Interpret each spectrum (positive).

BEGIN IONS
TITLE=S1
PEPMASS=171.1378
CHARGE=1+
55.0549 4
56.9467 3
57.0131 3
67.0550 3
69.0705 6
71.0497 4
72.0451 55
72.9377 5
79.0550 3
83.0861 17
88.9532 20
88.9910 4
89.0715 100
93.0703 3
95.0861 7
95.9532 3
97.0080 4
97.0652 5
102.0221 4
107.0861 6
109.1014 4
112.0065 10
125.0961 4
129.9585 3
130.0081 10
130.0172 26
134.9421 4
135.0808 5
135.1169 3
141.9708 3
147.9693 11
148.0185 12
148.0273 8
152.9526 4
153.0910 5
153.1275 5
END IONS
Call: Main product ions: 95.0861 C7H11+, 83.0861 C6H11+, 69.0705 C5H9+. C10H19O2+; most likely C10H18O2 as [M+H]+. No structure assigned. Elutes at 1.9 min.

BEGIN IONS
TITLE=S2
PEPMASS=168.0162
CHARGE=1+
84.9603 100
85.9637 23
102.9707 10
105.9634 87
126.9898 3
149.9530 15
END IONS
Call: Reads as inorganic or metal-containing ion. Confidence 0.80. Elutes at 2.7 min.

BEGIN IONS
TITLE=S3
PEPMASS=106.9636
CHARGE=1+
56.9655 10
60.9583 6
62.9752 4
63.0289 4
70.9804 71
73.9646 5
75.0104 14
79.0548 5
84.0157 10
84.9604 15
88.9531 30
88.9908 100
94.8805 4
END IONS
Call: Neutral losses: H2O to 88.9531. Elutes at 2.7 min.

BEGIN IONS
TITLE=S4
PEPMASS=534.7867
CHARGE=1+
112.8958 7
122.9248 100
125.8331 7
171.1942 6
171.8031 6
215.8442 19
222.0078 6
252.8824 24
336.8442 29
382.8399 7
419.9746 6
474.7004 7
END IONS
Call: Reads as inorganic or metal-containing ion. Confidence 0.80. Elutes at 2.8 min.

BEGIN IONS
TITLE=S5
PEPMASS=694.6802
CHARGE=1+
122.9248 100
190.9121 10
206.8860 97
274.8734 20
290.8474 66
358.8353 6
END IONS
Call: Reads as inorganic or metal-containing ion. Confidence 0.80. Elutes at 3.0 min.

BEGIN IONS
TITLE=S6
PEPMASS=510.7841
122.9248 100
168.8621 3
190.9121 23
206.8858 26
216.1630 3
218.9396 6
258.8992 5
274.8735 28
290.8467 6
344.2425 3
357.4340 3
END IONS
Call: Reads as inorganic or metal-containing ion. Confidence 0.80. Elutes at 3.0 min.

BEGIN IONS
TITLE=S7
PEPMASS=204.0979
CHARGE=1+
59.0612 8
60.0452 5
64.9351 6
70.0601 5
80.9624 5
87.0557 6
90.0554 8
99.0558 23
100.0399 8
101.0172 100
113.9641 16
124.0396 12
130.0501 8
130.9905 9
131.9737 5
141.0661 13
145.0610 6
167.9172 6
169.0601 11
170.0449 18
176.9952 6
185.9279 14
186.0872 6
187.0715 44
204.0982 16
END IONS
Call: Fragments: 187.0715 C7H11N2O4+, 99.0558 C4H7N2O+. C7H14N3O4+; most likely C7H13N3O4 as [M+H]+. No structure assigned. Elutes at 3.1 min.

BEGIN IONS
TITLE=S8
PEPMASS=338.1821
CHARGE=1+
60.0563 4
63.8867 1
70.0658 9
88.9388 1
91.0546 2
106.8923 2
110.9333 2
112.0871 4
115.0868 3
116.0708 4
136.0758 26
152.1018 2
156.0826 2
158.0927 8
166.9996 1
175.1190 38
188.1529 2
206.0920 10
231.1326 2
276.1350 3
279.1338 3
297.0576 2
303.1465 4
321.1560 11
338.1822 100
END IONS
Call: Assigned ions: 321.1560 C15H21N4O4+, 175.1190 C6H15N4O2+, 136.0758 C8H10NO+. Tentatively Kyotorphin, N=C(N)NCCCC(NC(=O)C(N)Cc1ccc(O)cc1)C(=O)O or a related isomer (C15H23N5O4, [M+H]+). Likely class: Carboxylic acids and derivatives. Confidence 0.50. Elutes at 3.1 min.
Candidates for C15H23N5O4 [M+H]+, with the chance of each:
  Kyotorphin, N=C(N)NCCCC(NC(=O)C(N)Cc1ccc(O)cc1)C(=O)O, p=0.50
  not listed, p=0.50

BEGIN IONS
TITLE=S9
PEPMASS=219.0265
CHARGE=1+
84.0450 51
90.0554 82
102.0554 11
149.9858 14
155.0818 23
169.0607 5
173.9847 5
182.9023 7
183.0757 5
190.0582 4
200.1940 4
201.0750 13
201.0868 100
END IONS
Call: By mass alone: 102.0554 C4H8NO2+, 90.0554 C3H8NO2+, 84.0450 C4H6NO+. Elutes at 3.1 min.

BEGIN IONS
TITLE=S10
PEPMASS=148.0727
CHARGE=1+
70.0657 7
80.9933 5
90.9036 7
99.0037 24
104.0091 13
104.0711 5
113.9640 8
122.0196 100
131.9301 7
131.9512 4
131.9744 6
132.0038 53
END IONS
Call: By mass alone: 104.0711 C4H10NO2+, 70.0657 C4H8N+. Elutes at 3.2 min.

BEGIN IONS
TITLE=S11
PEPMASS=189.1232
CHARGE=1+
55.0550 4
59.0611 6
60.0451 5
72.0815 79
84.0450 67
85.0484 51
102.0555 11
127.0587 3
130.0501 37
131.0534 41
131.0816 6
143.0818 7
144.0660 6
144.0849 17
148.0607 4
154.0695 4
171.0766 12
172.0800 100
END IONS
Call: Assigned ions: 84.0450 C4H6NO+, 72.0815 C4H10N+. C8H17N2O3+; most likely C8H16N2O3 as [M+H]+. No structure assigned. Elutes at 3.3 min.

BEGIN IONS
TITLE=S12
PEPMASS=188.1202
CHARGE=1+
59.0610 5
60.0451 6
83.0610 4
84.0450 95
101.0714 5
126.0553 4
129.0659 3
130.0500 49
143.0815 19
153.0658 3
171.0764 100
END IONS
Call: Unknown. Elutes at 3.3 min.

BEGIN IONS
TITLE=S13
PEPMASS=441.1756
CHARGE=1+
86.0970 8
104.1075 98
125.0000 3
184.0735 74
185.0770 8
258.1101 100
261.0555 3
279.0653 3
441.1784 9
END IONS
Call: By mass alone: 104.1075 C5H14NO+, 86.0970 C5H12N+. Elutes at 3.4 min.

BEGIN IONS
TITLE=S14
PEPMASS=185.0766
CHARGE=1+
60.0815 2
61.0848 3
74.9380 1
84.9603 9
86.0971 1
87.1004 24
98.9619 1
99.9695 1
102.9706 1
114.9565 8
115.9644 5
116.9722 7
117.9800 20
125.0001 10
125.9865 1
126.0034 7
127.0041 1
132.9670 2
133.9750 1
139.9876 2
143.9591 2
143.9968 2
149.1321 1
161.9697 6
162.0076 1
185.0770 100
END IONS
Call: The ion is C5H15NO4P+. What was isolated is the M+1 isotope of that ion. Elutes at 3.5 min.

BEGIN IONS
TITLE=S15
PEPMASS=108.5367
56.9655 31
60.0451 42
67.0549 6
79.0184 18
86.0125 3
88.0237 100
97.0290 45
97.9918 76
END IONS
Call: Unassigned. Elutes at 3.6 min.

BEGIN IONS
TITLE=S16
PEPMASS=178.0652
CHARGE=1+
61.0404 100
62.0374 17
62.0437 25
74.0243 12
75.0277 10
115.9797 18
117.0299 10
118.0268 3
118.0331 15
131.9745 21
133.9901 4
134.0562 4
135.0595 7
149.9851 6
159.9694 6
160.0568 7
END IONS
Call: Likely Allantoic acid, NC(=O)NC(NC(N)=O)C(=O)O (C4H8N4O4, [M+H]+). Likely class: Carboxylic acids and derivatives. What was isolated is the M+1 isotope of that ion. Confidence 0.84. Elutes at 3.6 min.

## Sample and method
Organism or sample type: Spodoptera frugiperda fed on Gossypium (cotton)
Mass spectrometer: Q Exactive
Preparation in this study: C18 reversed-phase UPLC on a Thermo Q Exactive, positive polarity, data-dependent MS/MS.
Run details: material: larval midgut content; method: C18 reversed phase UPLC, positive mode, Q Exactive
Study: Massive Cotton pos gutcontent faeces
